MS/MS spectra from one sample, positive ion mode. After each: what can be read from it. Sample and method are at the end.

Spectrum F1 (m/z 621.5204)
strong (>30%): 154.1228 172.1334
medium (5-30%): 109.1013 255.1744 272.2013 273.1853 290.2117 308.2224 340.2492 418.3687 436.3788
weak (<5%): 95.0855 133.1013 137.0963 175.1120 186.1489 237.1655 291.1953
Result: Candidate ion formulas, none certain: C37H69N2O5+, score 0.78. Under C37H69N2O5+: fragment formulas: 436.3788 C27H50NO3+, 418.3687 C27H48NO2+, 340.2492 C19H34NO4+, 308.2224 C18H30NO3+, 290.2117 C18H28NO2+, 273.1853 C18H25O2+, 272.2013 C18H26NO+, 255.1744 C18H23O+, 186.1489 C10H20NO2+, 172.1334 C9H18NO2+, 154.1228 C9H16NO+, 109.1013 C8H13+. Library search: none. Eluted at 11.6 min.

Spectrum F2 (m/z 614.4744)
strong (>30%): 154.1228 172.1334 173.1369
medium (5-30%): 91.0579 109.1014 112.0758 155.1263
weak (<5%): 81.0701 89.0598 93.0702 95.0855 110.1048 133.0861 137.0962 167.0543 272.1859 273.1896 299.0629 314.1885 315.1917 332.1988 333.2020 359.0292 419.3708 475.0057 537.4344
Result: Low-mass fragments fit 172.1334 C9H18NO2+, 154.1228 C9H16NO+, 112.0758 C6H10NO+, 109.1014 C8H13+. No formula scored well. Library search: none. Eluted at 11.6 min.

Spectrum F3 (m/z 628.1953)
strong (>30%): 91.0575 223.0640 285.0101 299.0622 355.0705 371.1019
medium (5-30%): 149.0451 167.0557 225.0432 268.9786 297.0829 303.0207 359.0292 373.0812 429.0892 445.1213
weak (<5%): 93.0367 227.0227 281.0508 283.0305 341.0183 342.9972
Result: Reads as siloxane background ion. (p = 0.95). Eluted at 11.6 min.

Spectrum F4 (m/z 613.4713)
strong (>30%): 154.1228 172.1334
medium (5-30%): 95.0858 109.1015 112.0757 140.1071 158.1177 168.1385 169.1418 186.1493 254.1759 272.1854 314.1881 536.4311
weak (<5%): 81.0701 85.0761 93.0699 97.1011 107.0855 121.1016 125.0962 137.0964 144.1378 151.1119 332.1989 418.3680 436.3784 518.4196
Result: Low-mass fragments fit 172.1334 C9H18NO2+, 168.1385 C10H18NO+, 158.1177 C8H16NO2+, 154.1228 C9H16NO+, 140.1071 C8H14NO+, 112.0757 C6H10NO+, 109.1015 C8H13+, 95.0858 C7H11+. No formula scored well. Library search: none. Eluted at 11.7 min.

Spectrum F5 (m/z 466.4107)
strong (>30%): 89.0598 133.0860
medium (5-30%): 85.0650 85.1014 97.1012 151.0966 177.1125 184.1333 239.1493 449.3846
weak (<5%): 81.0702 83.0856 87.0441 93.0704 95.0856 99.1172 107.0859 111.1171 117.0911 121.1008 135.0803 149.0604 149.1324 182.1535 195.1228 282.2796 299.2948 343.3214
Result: [M+NH4]+ of C25H52O6; a weak lead is CCCCCCCCCCCCCCCOCCOCCOCCOCCOCCO or something close to it. Class: Organooxygen compounds. (p = 0.52). Eluted at 11.7 min.
Possible structures for C25H52O6 [M+NH4]+ (probability): CCCCCCCCCCCCCCCOCCOCCOCCOCCOCCO 0.52; other 0.48
Fragment ions: 83.0856 = C6H11+; 85.0650 = C5H9O+; 85.1014 = C6H13+; 95.0856 = C7H11+; 97.1012 = C7H13+; 151.0966 = C6H15O4+; 184.1333 = C10H18NO2+; 195.1228 = C8H19O5+; 239.1493 = C10H23O6+; 449.3846 = C25H53O6+ (loss of NH3)

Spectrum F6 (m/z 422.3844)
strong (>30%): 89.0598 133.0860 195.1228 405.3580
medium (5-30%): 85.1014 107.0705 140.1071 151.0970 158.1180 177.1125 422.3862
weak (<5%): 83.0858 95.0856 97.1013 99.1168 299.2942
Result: [M+NH4]+ of C23H48O5; a weak lead is 2-[2-[2-(2-pentadecoxyethoxy)ethoxy]ethoxy]ethanol, CCCCCCCCCCCCCCCOCCOCCOCCOCCO or something close to it. Class: Organooxygen compounds. (p = 0.56). Eluted at 11.7 min.
Possible structures for C23H48O5 [M+NH4]+ (probability): 2-[2-[2-(2-pentadecoxyethoxy)ethoxy]ethoxy]ethanol, CCCCCCCCCCCCCCCOCCOCCOCCOCCO 0.56; other 0.44
Fragment ions: 85.1014 = C6H13+; 97.1013 = C7H13+; 107.0705 = C4H11O3+; 151.0970 = C6H15O4+; 158.1180 = C8H16NO2+; 195.1228 = C8H19O5+; 405.3580 = C23H49O5+ (loss of NH3); 422.3862 = precursor

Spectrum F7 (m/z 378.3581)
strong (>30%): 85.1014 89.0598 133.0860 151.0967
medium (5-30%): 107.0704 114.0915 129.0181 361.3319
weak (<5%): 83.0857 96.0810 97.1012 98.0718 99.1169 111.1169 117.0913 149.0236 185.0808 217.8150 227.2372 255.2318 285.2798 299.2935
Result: [M+NH4]+ of C21H44O4; a weak lead is 2-[2-(2-pentadecoxyethoxy)ethoxy]ethanol, CCCCCCCCCCCCCCCOCCOCCOCCO or something close to it. Class: Organooxygen compounds. (p = 0.65). Eluted at 11.7 min.
Possible structures for C21H44O4 [M+NH4]+ (probability): 2-[2-(2-pentadecoxyethoxy)ethoxy]ethanol, CCCCCCCCCCCCCCCOCCOCCOCCO 0.65; other 0.35
Fragment ions: 85.1014 = C6H13+; 99.1169 = C7H15+; 107.0704 = C4H11O3+; 117.0913 = C6H13O2+; 151.0967 = C6H15O4+; 361.3319 = C21H45O4+ (loss of NH3)

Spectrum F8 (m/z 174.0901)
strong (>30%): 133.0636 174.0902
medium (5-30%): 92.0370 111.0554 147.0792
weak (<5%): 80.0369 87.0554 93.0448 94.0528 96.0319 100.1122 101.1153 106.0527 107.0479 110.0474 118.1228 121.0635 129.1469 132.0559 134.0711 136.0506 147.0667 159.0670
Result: Mass differences fit HCN to 147.0792. Low-mass fragments fit 159.0670 C8H7N4+, 134.0711 C7H8N3+, 132.0559 C7H6N3+. No formula scored well. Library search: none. Eluted at 11.7 min.

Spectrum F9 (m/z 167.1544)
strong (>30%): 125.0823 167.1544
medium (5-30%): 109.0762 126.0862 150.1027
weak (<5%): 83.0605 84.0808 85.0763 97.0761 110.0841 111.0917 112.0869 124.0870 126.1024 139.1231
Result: Tentative composition C10H19N2+. The call may need more than this one scan. Eluted at 11.8 min.

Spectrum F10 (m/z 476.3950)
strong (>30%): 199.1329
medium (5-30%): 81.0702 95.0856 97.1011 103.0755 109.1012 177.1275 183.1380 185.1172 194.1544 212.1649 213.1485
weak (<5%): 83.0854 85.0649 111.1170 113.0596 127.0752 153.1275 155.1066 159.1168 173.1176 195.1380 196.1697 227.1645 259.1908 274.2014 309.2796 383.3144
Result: Ion C26H54NO6+, likely [M+NH4]+ of C26H50O6; structure open. This scan alone may not settle the call. (p = 0.87). Eluted at 11.8 min.
Fragment ions: 81.0702 = C6H9+; 83.0854 = C6H11+; 95.0856 = C7H11+; 97.1011 = C7H13+; 103.0755 = C5H11O2+; 109.1012 = C8H13+; 177.1275 = C12H17O+; 183.1380 = C11H19O2+; 185.1172 = C10H17O3+; 194.1544 = C12H20NO+; 199.1329 = C11H19O3+; 212.1649 = C12H22NO2+; 213.1485 = C12H21O3+; 227.1645 = C13H23O3+

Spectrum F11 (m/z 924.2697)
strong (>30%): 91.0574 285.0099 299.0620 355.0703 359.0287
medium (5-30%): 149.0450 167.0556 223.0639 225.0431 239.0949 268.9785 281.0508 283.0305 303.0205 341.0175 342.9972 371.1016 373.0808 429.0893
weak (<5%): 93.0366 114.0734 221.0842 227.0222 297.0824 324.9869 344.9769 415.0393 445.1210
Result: Reads as siloxane background ion. (p = 0.95). Eluted at 11.8 min.

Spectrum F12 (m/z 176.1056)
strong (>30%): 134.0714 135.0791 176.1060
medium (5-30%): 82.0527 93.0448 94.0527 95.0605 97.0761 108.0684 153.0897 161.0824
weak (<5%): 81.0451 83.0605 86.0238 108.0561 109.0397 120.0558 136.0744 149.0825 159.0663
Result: Low-mass fragments fit 161.0824 C8H9N4+, 134.0714 C7H8N3+. No formula scored well. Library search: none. Eluted at 11.9 min.

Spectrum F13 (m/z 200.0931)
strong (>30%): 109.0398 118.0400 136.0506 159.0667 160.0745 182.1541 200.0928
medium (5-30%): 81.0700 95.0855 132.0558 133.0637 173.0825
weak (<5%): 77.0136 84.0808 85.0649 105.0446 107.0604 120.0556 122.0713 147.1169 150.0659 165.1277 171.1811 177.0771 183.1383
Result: Composition C10H10N5+; not identified further. (p = 0.93). Eluted at 11.9 min.
Fragment ions: 118.0400 = C6H4N3+ (loss of C4H6N2); 120.0556 = C6H6N3+ (loss of C4H4N2); 122.0713 = C6H8N3+ (loss of C4H2N2); 132.0558 = C7H6N3+ (loss of C3H4N2); 133.0637 = C7H7N3+•; 159.0667 = C8H7N4+ (loss of C2H3N); 160.0745 = C8H8N4+•; 173.0825 = C9H9N4+ (loss of HCN); 200.0928 = precursor

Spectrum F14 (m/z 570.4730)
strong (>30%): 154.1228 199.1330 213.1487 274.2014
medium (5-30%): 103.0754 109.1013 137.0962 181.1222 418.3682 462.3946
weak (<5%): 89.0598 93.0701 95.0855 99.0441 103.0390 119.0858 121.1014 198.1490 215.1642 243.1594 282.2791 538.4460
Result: Ion C33H64NO6+, likely [M+H]+ of C33H63NO6; structure open. (p = 0.75). Eluted at 12.0 min.
Fragment ions: 103.0754 = C5H11O2+; 109.1013 = C8H13+; 119.0858 = C9H11+; 137.0962 = C9H13O+; 154.1228 = C9H16NO+; 181.1222 = C11H17O2+; 199.1330 = C11H19O3+; 213.1487 = C12H21O3+; 243.1594 = C13H23O4+; 274.2014 = C14H28NO4+

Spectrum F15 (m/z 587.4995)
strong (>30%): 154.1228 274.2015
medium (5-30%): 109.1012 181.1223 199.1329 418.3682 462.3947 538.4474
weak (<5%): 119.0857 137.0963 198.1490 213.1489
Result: Tentative composition C33H67N2O6+. Another ion of the same compound would help confirm this. (p = 0.81). Eluted at 12.0 min.
Fragment ions: 109.1012 = C8H13+; 154.1228 = C9H16NO+; 181.1223 = C11H17O2+; 199.1329 = C11H19O3+; 213.1489 = C12H21O3+; 274.2015 = C14H28NO4+; 538.4474 = C32H60NO5+ (loss of CH7NO)

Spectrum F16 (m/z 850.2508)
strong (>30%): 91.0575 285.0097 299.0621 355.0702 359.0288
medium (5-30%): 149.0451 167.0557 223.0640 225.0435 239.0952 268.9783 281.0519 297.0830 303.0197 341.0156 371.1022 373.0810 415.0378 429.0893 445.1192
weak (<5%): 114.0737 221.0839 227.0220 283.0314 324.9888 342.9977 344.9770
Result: Reads as siloxane background ion. (p = 0.95). Eluted at 12.0 min.

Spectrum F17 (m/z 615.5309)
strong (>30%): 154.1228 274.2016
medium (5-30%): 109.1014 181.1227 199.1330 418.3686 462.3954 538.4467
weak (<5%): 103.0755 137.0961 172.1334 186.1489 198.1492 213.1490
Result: Tentative composition C35H71N2O6+. (p = 0.65). Eluted at 12.0 min.
Fragment ions: 109.1014 = C8H13+; 154.1228 = C9H16NO+; 181.1227 = C11H17O2+; 199.1330 = C11H19O3+; 213.1490 = C12H21O3+; 274.2016 = C14H28NO4+; 538.4467 = C32H60NO5+ (loss of C3H11NO)

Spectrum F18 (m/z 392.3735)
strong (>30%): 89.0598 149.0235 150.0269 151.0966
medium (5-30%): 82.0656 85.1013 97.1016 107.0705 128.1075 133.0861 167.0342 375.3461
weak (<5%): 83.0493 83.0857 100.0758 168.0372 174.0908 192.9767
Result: [M+NH4]+ of C22H46O4; a weak lead is 2-[2-(2-hexadecoxyethoxy)ethoxy]ethanol, CCCCCCCCCCCCCCCCOCCOCCOCCO or something close to it. (p = 0.52). Eluted at 12.0 min.
Possible structures for C22H46O4 [M+NH4]+ (probability): 2-[2-(2-hexadecoxyethoxy)ethoxy]ethanol, CCCCCCCCCCCCCCCCOCCOCCOCCO 0.41; other 0.59
Fragment ions: 85.1013 = C6H13+; 97.1016 = C7H13+; 107.0705 = C4H11O3+; 151.0966 = C6H15O4+

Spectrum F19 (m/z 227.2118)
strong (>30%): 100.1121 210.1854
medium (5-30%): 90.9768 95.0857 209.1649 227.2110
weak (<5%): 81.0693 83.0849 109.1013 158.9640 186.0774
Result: Ion C13H27N2O+, likely [M+H]+ of C13H26N2O; structure open. (p = 0.77). Eluted at 12.0 min.
Fragment ions: 81.0693 = C6H9+ (loss of C7H18N2O); 95.0857 = C7H11+ (loss of C6H16N2O); 100.1121 = C6H14N+ (loss of C7H13NO); 210.1854 = C13H24NO+ (loss of NH3); 227.2110 = precursor

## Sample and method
Source given for the study: environmental samples
Mass spectrometer: Q Exactive
Study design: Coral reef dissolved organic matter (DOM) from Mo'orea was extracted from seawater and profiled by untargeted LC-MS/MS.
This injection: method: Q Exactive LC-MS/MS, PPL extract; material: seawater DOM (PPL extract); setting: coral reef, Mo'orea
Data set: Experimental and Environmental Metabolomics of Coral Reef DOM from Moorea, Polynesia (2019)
